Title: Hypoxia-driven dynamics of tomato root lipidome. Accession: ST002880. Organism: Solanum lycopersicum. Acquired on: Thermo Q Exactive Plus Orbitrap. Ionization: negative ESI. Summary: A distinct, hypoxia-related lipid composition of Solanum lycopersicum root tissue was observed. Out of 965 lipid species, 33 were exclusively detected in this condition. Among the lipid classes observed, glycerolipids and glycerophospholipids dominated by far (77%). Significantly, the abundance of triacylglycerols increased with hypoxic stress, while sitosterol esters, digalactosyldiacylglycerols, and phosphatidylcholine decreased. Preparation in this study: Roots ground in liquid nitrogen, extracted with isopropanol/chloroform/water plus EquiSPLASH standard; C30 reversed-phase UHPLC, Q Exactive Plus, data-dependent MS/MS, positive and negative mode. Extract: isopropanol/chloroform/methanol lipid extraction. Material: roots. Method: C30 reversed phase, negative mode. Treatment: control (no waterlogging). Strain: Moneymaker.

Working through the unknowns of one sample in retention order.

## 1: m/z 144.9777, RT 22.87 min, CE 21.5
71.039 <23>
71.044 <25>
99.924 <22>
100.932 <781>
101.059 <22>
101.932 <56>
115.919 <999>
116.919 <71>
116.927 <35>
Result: Reads as inorganic or metal-containing ion. Estimated probability 0.80. The spectrum may be mixed.

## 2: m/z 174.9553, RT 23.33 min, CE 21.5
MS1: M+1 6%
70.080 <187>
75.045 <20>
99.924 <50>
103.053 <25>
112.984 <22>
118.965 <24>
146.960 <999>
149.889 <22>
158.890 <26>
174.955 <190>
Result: Reads as inorganic or metal-containing ion. This scan alone may not settle the call. Estimated probability 0.78.

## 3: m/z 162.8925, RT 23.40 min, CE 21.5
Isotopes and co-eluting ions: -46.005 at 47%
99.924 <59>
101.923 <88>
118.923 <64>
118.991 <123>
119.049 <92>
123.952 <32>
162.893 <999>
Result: Reads as inorganic or metal-containing ion. This scan alone may not settle the call. Estimated probability 0.78.

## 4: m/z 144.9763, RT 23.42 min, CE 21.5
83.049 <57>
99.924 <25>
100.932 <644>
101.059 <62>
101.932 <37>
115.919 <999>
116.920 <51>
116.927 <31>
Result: Reads as inorganic or metal-containing ion. Estimated probability 0.80. The spectrum may be mixed.

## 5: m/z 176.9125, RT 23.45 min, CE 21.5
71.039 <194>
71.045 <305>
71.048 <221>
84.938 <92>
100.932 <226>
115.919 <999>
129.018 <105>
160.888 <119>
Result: Reads as inorganic or metal-containing ion. Estimated probability 0.80.

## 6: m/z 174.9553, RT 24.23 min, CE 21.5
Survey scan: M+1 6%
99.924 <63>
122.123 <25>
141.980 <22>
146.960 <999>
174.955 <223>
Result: Reads as inorganic or metal-containing ion. Estimated probability 0.65.

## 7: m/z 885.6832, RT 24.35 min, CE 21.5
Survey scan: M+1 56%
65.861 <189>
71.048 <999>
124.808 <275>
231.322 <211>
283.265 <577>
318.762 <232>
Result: Ion formula probably C54H93O9-. Much of the strong signal is not assigned to this ion.

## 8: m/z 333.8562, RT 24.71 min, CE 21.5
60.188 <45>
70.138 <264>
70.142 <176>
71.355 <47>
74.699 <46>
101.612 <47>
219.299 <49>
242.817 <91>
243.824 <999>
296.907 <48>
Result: Reads as inorganic or metal-containing ion. This scan alone may not settle the call. Estimated probability 0.78.

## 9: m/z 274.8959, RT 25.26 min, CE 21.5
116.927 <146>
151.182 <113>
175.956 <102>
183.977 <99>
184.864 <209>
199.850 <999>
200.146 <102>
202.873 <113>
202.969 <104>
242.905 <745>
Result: Reads as inorganic or metal-containing ion. Estimated probability 0.80.

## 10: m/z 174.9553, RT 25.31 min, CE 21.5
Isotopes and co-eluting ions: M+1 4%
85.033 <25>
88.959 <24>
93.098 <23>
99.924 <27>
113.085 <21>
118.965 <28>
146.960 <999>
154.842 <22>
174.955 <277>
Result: Reads as inorganic or metal-containing ion. Estimated probability 0.80.

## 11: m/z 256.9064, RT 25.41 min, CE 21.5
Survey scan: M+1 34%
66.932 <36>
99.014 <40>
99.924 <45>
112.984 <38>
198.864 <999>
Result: Reads as inorganic or metal-containing ion. This scan alone may not settle the call. Estimated probability 0.78.

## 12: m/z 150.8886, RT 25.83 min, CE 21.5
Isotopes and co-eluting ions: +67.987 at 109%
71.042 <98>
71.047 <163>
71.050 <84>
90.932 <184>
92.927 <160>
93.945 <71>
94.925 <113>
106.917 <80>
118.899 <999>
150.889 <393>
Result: Reads as inorganic or metal-containing ion. This scan alone may not settle the call. Estimated probability 0.78.

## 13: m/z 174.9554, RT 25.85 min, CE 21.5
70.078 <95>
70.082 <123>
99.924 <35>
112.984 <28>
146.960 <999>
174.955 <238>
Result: Reads as inorganic or metal-containing ion. This scan alone may not settle the call. Estimated probability 0.78.

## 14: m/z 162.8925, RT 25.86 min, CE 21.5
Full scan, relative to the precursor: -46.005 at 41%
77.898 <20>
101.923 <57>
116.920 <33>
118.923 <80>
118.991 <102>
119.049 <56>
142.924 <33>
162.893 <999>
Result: Reads as inorganic or metal-containing ion. This scan alone may not settle the call. Estimated probability 0.78.

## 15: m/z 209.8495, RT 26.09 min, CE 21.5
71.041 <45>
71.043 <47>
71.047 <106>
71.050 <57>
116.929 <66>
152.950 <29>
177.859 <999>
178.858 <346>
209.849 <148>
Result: Reads as inorganic or metal-containing ion. This scan alone may not settle the call. Estimated probability 0.78.

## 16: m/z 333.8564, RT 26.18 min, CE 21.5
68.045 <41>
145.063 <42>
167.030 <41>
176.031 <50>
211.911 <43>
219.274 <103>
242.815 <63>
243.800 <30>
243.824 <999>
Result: Reads as inorganic or metal-containing ion. This scan alone may not settle the call. Estimated probability 0.78.

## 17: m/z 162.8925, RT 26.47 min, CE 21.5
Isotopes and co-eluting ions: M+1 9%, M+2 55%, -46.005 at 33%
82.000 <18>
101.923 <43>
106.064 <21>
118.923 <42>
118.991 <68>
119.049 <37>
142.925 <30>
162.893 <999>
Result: Reads as inorganic or metal-containing ion. This scan alone may not settle the call. Estimated probability 0.78.

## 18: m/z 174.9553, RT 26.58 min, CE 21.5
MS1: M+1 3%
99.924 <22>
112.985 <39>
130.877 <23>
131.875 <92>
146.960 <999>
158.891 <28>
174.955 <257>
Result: Reads as inorganic or metal-containing ion. Estimated probability 0.80.

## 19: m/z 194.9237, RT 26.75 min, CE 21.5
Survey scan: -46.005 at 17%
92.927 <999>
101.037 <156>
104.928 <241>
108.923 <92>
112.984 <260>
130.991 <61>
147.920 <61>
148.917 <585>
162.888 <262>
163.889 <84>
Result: Reads as inorganic or metal-containing ion. Estimated probability 0.80.

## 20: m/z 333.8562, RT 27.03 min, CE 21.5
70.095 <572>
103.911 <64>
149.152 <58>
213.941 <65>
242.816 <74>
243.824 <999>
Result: Reads as inorganic or metal-containing ion. Estimated probability 0.80.

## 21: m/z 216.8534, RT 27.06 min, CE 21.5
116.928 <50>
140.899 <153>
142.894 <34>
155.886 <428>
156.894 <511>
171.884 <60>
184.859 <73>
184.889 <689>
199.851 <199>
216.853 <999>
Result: Reads as inorganic or metal-containing ion. Estimated probability 0.80. The spectrum may be mixed.

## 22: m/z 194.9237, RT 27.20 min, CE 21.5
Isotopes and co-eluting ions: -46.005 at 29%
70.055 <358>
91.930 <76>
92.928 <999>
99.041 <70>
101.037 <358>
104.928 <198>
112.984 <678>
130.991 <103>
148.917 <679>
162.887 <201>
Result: Reads as inorganic or metal-containing ion. Estimated probability 0.80.

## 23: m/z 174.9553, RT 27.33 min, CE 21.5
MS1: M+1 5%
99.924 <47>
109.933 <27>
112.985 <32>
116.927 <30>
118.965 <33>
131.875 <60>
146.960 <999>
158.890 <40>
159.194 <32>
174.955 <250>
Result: Reads as inorganic or metal-containing ion. Estimated probability 0.80.

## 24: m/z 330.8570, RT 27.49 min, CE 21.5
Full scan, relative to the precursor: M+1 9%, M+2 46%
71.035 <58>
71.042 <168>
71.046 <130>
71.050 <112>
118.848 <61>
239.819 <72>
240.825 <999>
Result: Reads as inorganic or metal-containing ion. Estimated probability 0.80.

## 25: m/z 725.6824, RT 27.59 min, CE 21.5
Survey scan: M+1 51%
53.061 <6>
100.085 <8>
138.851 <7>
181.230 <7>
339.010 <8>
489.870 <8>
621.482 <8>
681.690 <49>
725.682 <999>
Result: Tentative formulas, best first: C49H89O3- 0.31.

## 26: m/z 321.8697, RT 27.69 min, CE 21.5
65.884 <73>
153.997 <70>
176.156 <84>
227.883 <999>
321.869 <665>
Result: Reads as inorganic or metal-containing ion. Estimated probability 0.65.

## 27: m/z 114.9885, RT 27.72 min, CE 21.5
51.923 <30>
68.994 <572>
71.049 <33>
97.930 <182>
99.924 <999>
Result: Reads as inorganic or metal-containing ion. This scan alone may not settle the call. Estimated probability 0.78. The spectrum may be mixed.

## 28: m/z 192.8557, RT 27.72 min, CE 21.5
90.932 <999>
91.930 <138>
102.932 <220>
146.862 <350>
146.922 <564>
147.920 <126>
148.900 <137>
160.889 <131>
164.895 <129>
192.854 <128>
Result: Reads as inorganic or metal-containing ion. Estimated probability 0.80. The spectrum may be mixed.

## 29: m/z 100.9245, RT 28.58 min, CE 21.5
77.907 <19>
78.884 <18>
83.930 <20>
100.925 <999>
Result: Reads as inorganic or metal-containing ion. This scan alone may not settle the call. Estimated probability 0.78. The spectrum may be mixed.

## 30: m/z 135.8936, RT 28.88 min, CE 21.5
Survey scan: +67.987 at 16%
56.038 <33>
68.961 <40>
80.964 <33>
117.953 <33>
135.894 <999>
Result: Reads as inorganic or metal-containing ion. Estimated probability 0.65.
